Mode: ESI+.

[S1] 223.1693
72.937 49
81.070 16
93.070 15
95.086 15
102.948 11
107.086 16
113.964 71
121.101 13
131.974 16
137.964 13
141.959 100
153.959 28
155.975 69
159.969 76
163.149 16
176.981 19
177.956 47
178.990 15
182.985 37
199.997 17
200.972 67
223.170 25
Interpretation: Composition C14H23O2+; not identified further. This scan alone may not settle the call. Some main peaks are unassigned, so the spectrum may be mixed. RT 4.9 min.

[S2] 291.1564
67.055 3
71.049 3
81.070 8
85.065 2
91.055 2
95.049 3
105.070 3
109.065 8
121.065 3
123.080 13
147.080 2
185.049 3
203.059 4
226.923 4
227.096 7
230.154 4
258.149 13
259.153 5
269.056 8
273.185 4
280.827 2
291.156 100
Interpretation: Best ion formula, uncertain: C15H24NaO4+. This scan alone may not settle the call. RT 4.9 min.

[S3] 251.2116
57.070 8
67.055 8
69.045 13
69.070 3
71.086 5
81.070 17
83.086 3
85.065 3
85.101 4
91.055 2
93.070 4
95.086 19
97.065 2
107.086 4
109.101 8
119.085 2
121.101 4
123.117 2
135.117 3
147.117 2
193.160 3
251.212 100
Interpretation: Candidate ion formulas, none certain: C15H27N2O+, score 0.69. Top candidate: [M+H]+ of C15H26N2O. Assuming C15H27N2O+: fragments: 147.117 C11H15+, 135.117 C10H15+, 123.117 C9H15+, 121.101 C9H13+, 119.085 C9H11+, 109.101 C8H13+, 107.086 C8H11+, 97.065 C6H9O+, 95.086 C7H11+, 93.070 C7H9+, 91.055 C7H7+, 85.101 C6H13+, 85.065 C5H9O+, 83.086 C6H11+, 81.070 C6H9+, 71.086 C5H11+, 69.070 C5H9+, 69.045 C3H5N2+, 67.055 C5H7+, 57.070 C4H9+. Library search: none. RT 4.9 min.

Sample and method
Sample origin: Mus musculus
Instrument: Q Exactive
Material: serum
Treatment: sleep deprivation
Method: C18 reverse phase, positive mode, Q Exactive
Strain: C57BL/6N
Extract: methanol-water (4:1)
Title: ONR Primary - plasma
Keywords: sleep, GNPS, plasma, metabolomics
